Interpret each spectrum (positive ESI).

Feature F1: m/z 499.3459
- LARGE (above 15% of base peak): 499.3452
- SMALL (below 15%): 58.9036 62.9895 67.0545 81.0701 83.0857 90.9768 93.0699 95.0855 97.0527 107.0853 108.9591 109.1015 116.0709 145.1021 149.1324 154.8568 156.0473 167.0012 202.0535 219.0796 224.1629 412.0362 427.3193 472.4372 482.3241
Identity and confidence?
Fragments with one fitting formula: 149.1324 C11H17+, 145.1021 C11H13+, 116.0709 C5H10NO2+, 109.1015 C8H13+, 107.0853 C8H11+, 83.0857 C6H11+, 81.0701 C6H9+, 67.0545 C5H7+. No confident formula. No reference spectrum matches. Observed at 4.6 min.

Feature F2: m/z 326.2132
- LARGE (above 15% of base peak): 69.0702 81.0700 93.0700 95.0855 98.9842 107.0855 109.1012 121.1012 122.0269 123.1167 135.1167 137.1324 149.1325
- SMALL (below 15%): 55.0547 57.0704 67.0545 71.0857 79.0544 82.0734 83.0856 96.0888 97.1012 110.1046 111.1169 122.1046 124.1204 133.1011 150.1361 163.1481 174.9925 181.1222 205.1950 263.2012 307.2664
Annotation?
Peaks explained: 122.0269 C3H8NO2S+, 109.1012 C8H13+, 95.0855 C7H11+, 81.0700 C6H9+. [M+H]+ of C18H31NO2S; best candidate, uncertain: S-farnesylcysteine, CC(C)=CCCC(C)=CCCC(C)=CCSCC(N)C(=O)O. Observed at 4.6 min.
Ranked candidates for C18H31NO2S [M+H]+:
  0.70 S-farnesylcysteine, CC(C)=CCCC(C)=CCCC(C)=CCSCC(N)C(=O)O
  0.08 CC(C)=CCCC(C)=CCCC(C)=CCNC(CS)C(=O)O
  0.22 none of these

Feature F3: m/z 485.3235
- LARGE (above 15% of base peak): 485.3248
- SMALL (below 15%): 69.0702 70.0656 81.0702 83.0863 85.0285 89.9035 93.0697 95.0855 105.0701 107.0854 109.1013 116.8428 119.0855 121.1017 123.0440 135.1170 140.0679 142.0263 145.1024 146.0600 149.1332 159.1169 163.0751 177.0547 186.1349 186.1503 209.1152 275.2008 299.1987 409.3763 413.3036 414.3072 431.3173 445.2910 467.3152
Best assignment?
Losses from the precursor: H2O to 467.3152. Fragments with one fitting formula: 159.1169 C12H15+, 121.1017 C9H13+, 109.1013 C8H13+, 105.0701 C8H9+, 95.0855 C7H11+, 81.0702 C6H9+, 70.0656 C4H8N+, 69.0702 C5H9+. No confident formula. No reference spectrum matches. Observed at 4.6 min.

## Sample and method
Organism or sample type: Mus musculus
Instrument: Q Exactive
Preparation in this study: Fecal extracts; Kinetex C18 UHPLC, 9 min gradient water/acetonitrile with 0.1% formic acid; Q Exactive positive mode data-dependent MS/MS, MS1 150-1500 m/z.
Method: C18 UHPLC, Q Exactive, positive mode
Strain: C57BL/6N
Material: feces
Dataset: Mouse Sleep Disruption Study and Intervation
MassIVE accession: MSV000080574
